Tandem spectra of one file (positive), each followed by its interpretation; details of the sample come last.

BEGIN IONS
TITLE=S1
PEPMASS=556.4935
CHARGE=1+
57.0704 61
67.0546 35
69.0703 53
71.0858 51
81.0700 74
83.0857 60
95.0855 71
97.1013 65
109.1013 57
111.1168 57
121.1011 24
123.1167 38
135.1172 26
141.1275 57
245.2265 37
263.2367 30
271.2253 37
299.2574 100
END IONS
Candidate ion formulas, none certain: C33H66NO5+ 0.89. The first would be C33H62O5 as [M+NH4]+. Under C33H66NO5+: fragment formulas: 299.2574 C18H35O3+, 263.2367 C18H31O+, 245.2265 C18H29+, 141.1275 C9H17O+, 123.1167 C9H15+, 111.1168 C8H15+, 109.1013 C8H13+, 97.1013 C7H13+, 95.0855 C7H11+, 83.0857 C6H11+, 81.0700 C6H9+, 71.0858 C5H11+, 69.0703 C5H9+, 67.0546 C5H7+, 57.0704 C4H9+. Retention 399 s.

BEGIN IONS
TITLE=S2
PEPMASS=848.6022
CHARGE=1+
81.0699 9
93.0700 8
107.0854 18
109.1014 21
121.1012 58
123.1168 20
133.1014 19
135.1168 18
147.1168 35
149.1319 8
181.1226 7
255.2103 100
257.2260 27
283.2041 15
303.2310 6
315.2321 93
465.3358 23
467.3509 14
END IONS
By mass alone: 149.1319 C11H17+, 123.1168 C9H15+, 109.1014 C8H13+, 107.0854 C8H11+, 93.0700 C7H9+, 81.0699 C6H9+. Retention 404 s.

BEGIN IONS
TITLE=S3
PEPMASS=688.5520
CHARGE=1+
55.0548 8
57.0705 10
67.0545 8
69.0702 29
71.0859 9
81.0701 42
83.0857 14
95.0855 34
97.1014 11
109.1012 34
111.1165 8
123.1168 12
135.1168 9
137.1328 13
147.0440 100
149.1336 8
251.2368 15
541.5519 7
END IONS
By mass alone: 137.1328 C10H17+, 123.1168 C9H15+, 111.1165 C8H15+, 109.1012 C8H13+, 97.1014 C7H13+, 95.0855 C7H11+, 83.0857 C6H11+, 81.0701 C6H9+, 71.0859 C5H11+, 69.0702 C5H9+, 67.0545 C5H7+, 57.0705 C4H9+, 55.0548 C4H7+. Retention 406 s.

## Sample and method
Source given for the study: environmental samples
Instrument: Q Exactive
Preparation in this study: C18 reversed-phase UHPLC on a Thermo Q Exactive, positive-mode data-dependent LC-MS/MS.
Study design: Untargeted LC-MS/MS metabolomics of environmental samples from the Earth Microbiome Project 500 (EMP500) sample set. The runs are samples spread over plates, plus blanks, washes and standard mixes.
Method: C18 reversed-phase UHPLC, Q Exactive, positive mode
Title: EMP 500 Metabolomics
Tags: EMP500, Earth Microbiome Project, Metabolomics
